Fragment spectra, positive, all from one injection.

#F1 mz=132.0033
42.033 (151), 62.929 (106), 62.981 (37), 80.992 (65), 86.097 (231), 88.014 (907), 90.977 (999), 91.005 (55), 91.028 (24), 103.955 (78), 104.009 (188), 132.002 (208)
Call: Likely inorganic or metal-containing ion. This scan alone may not settle the call. Confidence 0.78. tR 8.4 min.

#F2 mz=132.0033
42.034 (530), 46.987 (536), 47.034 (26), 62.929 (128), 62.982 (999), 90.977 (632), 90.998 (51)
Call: Likely inorganic or metal-containing ion. Confidence 0.80. tR 8.4 min.

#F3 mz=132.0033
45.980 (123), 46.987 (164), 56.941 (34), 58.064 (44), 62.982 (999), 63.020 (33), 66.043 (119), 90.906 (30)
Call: Likely inorganic or metal-containing ion. Confidence 0.80. tR 8.4 min.

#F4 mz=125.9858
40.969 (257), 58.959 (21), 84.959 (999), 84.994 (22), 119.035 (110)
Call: Likely inorganic or metal-containing ion. Confidence 0.80. tR 8.4 min.

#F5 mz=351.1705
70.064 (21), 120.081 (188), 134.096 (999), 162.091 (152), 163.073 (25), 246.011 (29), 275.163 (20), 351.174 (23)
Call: Candidate ion formulas, none certain: C21H23N2O3+ (score 0.54, explains 76%). If right, neutral C21H22N2O3, [M+H]+. Under C21H23N2O3+: assigned ions: 162.091 C10H12NO+, 134.096 C9H12N+, 120.081 C8H10N+. tR 8.4 min.

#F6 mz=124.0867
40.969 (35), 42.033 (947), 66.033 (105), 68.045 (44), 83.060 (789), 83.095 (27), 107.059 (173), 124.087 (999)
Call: The ion is C6H10N3+. This scan alone may not settle the call. Confidence 0.96. tR 8.4 min.
Assigned peaks: 124.087 precursor; 107.059 C6H7N2+ (loss of NH3); 83.060 C4H7N2+ (loss of C2H3N); 66.033 C4H4N+ (loss of C2H6N2); 42.033 C2H4N+ (loss of C4H6N2)

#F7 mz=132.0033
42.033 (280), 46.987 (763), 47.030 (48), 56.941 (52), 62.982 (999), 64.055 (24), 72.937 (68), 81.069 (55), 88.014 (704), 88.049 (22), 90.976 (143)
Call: Likely inorganic or metal-containing ion. Confidence 0.80. tR 8.5 min.

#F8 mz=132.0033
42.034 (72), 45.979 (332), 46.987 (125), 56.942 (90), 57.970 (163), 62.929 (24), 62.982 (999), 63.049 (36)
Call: Likely inorganic or metal-containing ion. Confidence 0.80. tR 8.5 min.

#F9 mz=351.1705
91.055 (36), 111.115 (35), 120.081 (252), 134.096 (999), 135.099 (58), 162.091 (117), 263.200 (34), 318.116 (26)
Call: Low-mass fragments fit 134.096 C9H12N+, 120.081 C8H10N+. Commonly read as 120.081 (phenylalanine immonium), though other structures fit. tR 8.5 min.

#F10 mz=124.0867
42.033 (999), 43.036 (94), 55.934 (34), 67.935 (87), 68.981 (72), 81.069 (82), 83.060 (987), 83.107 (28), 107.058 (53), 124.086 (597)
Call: The ion is C6H10N3+. This scan alone may not settle the call. Confidence 0.96. tR 8.5 min.
Assigned peaks: 124.086 precursor; 83.060 C4H7N2+ (loss of C2H3N); 42.033 C2H4N+ (loss of C4H6N2)

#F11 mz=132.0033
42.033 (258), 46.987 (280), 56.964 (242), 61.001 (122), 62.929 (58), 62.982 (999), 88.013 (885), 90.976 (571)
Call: Likely inorganic or metal-containing ion. This scan alone may not settle the call. Confidence 0.78. tR 8.5 min.

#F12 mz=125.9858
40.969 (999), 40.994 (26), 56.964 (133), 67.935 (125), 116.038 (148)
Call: Likely inorganic or metal-containing ion. Confidence 0.65. tR 8.5 min.

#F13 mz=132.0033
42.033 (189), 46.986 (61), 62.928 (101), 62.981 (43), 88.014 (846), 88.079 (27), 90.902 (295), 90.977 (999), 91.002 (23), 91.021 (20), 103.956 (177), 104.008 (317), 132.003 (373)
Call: Likely inorganic or metal-containing ion. This scan alone may not settle the call. Confidence 0.78. tR 8.5 min.

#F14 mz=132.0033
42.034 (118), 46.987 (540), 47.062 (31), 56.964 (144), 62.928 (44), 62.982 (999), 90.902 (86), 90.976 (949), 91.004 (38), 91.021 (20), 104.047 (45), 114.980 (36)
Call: Likely inorganic or metal-containing ion. Confidence 0.80. tR 8.5 min.

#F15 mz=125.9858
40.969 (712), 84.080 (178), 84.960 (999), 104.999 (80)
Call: Likely inorganic or metal-containing ion. This scan alone may not settle the call. Confidence 0.78. tR 8.6 min.

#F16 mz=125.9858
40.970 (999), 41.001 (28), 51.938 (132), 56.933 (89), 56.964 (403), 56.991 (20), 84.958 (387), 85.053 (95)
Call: Likely inorganic or metal-containing ion. Confidence 0.80. tR 8.6 min.

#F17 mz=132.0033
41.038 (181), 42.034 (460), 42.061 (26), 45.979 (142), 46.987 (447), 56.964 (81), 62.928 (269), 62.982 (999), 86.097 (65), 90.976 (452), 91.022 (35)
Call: Likely inorganic or metal-containing ion. Confidence 0.80. tR 8.6 min.

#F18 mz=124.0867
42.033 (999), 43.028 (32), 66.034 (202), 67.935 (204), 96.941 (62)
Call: Ion C6H10N3+, likely [M+H]+ of C6H9N3; structure open. This scan alone may not settle the call. Confidence 0.93. tR 8.6 min.
Assigned peaks: 66.034 C4H4N+ (loss of C2H6N2); 42.033 C2H4N+ (loss of C4H6N2)
Ranked candidates for C6H9N3 [M+H]+: 14% 2,4,6-trimethyl-1,3,5-triazine, Cc1nc(C)nc(C)n1; 8% Cyanomethine, Cc1cc(N)nc(C)n1; 3% 2,5-dimethylpyrimidin-4-amine, Cc1ncc(C)c(N)n1; 75% other

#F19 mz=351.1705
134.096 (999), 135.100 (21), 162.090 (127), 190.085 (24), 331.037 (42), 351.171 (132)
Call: Low-mass fragments fit 134.096 C9H12N+. Candidate ion formulas, none certain: C21H23N2O3+ (score 0.48, explains 72%). tR 8.6 min.

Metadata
Species: Aspergillus section Flavi
Mass spectrometer: Agilent Quadrupole Time-of-Flight LC/MS
Extract: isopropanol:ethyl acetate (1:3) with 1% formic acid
Material: agar culture plugs
Medium: Czapek yeast agar (CYA)
Time: 7 days
Data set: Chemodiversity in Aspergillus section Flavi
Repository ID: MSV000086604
